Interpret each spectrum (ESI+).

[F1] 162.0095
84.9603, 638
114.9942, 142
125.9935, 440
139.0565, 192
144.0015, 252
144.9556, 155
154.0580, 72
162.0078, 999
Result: Likely iron adduct ion: FeC3H10N2O2+. This scan alone may not settle the call. Confidence 0.93. tR 105 s.

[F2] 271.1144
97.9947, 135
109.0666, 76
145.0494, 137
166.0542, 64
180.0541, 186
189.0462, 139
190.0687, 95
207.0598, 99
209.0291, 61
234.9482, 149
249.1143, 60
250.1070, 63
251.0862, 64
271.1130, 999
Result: Fragments with one fitting formula: 109.0666 C7H9O+. No confident formula. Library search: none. tR 146 s.

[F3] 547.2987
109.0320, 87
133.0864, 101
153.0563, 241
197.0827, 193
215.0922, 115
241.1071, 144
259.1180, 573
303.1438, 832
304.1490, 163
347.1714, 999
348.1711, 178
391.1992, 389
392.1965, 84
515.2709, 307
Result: Precursor loses CH4O to 515.2709. No confident formula. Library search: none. tR 150 s.

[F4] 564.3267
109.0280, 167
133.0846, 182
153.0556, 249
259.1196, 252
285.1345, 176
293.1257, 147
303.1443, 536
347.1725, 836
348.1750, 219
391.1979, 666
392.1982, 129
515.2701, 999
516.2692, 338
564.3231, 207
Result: Formula candidates: C29H46N3O8+ (score 0.13, explains 100%). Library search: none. tR 150 s.

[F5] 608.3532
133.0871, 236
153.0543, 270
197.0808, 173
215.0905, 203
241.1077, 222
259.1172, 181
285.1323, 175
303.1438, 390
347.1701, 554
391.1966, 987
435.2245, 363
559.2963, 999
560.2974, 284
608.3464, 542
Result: Formula candidates: C31H50N3O9+ (score 0.15, explains 100%). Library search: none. tR 156 s.

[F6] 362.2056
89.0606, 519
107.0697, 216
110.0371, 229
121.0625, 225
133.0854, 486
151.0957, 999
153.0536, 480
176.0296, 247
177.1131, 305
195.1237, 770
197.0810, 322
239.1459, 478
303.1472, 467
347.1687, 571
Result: Fragments with one fitting formula: 107.0697 C4H11O3+, 89.0606 C4H9O2+. No confident formula. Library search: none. tR 170 s.

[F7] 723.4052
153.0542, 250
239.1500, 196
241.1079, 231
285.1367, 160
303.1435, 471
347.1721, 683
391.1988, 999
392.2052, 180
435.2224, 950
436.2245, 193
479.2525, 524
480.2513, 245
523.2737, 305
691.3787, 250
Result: Precursor loses CH4O to 691.3787. No confident formula. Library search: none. tR 170 s.

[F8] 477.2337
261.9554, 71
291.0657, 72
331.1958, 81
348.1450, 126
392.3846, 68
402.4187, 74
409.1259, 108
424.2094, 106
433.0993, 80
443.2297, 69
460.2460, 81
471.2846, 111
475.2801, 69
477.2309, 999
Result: No confident formula. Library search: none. tR 184 s.

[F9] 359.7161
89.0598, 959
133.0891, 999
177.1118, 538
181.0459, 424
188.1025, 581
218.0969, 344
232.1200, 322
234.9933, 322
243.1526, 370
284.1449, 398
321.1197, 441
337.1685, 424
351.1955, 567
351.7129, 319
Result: Fragments with one fitting formula: 89.0598 C4H9O2+. No confident formula. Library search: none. tR 186 s.

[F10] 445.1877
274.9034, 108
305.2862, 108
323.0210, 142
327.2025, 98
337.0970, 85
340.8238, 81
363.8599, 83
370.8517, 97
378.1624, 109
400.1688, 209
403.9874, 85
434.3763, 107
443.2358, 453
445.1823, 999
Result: Best ion formula, uncertain: C22H30NaO8+. This ion alone may not settle the call. tR 188 s.

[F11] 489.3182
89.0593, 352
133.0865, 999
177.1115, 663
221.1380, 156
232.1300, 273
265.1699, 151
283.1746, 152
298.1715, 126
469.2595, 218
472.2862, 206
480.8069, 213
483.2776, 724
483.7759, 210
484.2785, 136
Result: Fragments with one fitting formula: 89.0593 C4H9O2+. No confident formula. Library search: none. tR 205 s.

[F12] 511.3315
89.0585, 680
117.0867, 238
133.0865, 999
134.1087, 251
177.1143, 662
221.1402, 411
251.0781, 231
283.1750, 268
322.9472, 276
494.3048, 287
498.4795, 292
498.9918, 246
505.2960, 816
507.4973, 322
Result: Precursor loses NH3 to 494.3048. Fragments with one fitting formula: 89.0585 C4H9O2+. No confident formula. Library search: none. tR 208 s.

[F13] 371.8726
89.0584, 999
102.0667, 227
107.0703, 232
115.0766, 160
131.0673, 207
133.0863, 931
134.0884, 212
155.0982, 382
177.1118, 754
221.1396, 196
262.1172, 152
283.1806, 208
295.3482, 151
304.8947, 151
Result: Fragments with one fitting formula: 89.0584 C4H9O2+. No confident formula. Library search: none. tR 212 s.

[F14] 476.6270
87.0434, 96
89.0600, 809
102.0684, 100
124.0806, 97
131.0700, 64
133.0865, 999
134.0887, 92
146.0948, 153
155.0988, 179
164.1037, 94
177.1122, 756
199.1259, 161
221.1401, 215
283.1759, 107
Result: Fragments with one fitting formula: 89.0600 C4H9O2+, 87.0434 C4H7O2+. No confident formula. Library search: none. tR 226 s.

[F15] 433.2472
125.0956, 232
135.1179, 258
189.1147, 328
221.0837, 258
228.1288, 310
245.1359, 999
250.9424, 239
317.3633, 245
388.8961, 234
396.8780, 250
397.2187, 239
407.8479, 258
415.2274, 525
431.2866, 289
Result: Composition C21H37O9+; not identified further. This scan alone may not settle the call. Some main peaks are unassigned, so the spectrum may be mixed. tR 257 s.

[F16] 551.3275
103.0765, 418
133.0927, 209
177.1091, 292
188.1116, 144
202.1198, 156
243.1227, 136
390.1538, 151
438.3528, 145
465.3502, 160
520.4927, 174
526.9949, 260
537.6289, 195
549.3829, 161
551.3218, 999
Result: No confident formula. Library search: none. tR 260 s.

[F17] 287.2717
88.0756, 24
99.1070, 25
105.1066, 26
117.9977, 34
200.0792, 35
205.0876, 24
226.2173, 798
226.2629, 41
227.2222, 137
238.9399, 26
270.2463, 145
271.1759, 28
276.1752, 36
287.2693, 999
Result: Ion C16H35N2O2+, likely [M+H]+ of C16H34N2O2; structure open. This scan alone may not settle the call. Confidence 0.83. tR 268 s.
Assigned peaks: m/z 226.2173 C14H28NO+ (C2H7NO lost) | m/z 287.2693 C16H35N2O2+ (precursor)
Ranked candidates for C16H34N2O2 [M+H]+: N-[2-(2-hydroxyethylamino)ethyl]dodecanamide, CCCCCCCCCCCC(=O)NCCNCCO (32%) | other (68%)

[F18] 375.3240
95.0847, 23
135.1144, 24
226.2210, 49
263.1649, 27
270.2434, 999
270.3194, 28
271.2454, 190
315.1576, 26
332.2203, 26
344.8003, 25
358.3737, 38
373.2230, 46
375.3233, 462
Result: Ion C20H43N2O4+, likely [M+H]+ of C20H42N2O4; structure open. This scan alone may not settle the call. Confidence 0.86. tR 268 s.
Assigned peaks: m/z 270.2434 C16H32NO2+ | m/z 375.3233 C20H43N2O4+ (precursor)
Ranked candidates for C20H42N2O4 [M+H]+: CCCCCCCCCCCC(=O)N(CCO)CCN(CCO)CCO (41%) | other (59%)

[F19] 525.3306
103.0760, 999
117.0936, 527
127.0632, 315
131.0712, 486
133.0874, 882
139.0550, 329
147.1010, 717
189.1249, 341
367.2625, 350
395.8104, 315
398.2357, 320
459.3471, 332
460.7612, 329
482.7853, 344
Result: No confident formula. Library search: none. tR 270 s.

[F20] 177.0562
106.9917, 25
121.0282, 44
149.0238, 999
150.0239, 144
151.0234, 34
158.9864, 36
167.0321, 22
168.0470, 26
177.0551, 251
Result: Composition C10H9O3+; not identified further. This scan alone may not settle the call. Confidence 0.96. tR 280 s.
Assigned peaks: m/z 121.0282 C7H5O2+ (C3H4O lost) | m/z 149.0238 C8H5O3+ (C2H4 lost) | m/z 177.0551 C10H9O3+ (precursor)
Ranked candidates for C10H10O4 [M+H-H2O]+: Monoethyl phthalate, CCOC(=O)c1ccccc1C(=O)O (32%) | other (68%)

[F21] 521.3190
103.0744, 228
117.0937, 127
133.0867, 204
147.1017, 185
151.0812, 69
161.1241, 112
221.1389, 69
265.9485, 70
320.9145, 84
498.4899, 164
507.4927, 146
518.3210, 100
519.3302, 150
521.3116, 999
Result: No confident formula. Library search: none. tR 280 s.

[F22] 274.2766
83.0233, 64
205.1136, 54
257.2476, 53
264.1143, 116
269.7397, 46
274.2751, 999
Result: Best ion formula, uncertain: C16H36NO2+. tR 281 s.

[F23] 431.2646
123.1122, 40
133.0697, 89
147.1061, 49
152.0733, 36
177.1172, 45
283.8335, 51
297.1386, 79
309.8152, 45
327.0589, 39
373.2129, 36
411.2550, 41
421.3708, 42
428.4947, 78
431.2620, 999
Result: Composition C20H40NaO8+; not identified further. This ion alone may not settle the call. tR 295 s.

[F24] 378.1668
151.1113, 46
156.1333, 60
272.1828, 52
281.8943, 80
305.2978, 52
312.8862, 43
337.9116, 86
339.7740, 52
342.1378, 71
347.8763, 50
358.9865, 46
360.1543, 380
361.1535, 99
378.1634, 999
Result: Best ion formula, uncertain: C21H26ClFNO2+. This scan alone may not settle the call. tR 297 s.

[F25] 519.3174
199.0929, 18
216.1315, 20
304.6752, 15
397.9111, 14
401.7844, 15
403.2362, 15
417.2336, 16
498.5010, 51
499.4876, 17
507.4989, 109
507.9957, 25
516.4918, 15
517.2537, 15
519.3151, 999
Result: Best ion formula, uncertain: C24H48NaO10+. This ion alone may not settle the call. tR 298 s.

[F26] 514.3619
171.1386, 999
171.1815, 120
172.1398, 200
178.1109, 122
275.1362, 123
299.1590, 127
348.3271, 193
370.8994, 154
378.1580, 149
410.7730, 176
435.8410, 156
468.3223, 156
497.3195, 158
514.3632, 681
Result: Ion C24H52NO10+, likely [M+NH4]+ of C24H48O10; structure open. Class: Fatty Acyls. This scan alone may not settle the call. Confidence 0.88. tR 298 s.
Assigned peaks: m/z 171.1386 C10H19O2+ | m/z 348.3271 C23H42NO+ | m/z 468.3223 C22H46NO9+ (C2H6O lost) | m/z 514.3632 C24H52NO10+ (precursor)
Ranked candidates for C24H48O10 [M+NH4]+: CCCCCCCC(=O)OCCOCCOCCOCCOCCOCCOCCOCCO (34%) | CCCCC(CC)C(=O)OCCOCCOCCOCCOCCOCCOCCOCCO (19%) | other (47%)

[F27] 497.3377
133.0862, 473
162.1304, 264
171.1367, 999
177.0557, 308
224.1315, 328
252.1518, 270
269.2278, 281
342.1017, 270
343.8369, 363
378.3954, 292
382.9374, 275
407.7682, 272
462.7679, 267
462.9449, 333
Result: Best ion formula, uncertain: C24H49O10+. This ion alone may not settle the call. Some main peaks are unassigned, so the spectrum may be mixed. tR 298 s.

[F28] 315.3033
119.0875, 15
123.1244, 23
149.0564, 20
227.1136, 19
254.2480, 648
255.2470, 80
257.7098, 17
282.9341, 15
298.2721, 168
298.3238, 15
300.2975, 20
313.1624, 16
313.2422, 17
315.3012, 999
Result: Best ion formula, uncertain: C18H39N2O2+. This scan alone may not settle the call. Confidence 0.73. tR 304 s.
Assigned peaks: m/z 254.2480 C16H32NO+ (C2H7NO lost) | m/z 298.2721 C18H36NO2+ (NH3 lost) | m/z 315.3012 C18H39N2O2+ (precursor)

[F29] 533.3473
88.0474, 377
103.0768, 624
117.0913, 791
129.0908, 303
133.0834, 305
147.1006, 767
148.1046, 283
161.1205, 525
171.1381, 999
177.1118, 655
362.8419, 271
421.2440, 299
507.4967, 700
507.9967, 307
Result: No confident formula. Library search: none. tR 306 s.

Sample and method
Organism: Homo sapiens
MS platform: maXis
Preparation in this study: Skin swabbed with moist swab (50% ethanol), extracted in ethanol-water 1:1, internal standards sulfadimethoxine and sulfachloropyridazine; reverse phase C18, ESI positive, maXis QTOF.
Clinical group: healthy
Method: C18 reverse phase, ESI positive, maXis
Material: facial skin swab
Extract: ethanol-water 1:1
Project: Shiseido skin samples
Keywords: skin, beauty products
Repository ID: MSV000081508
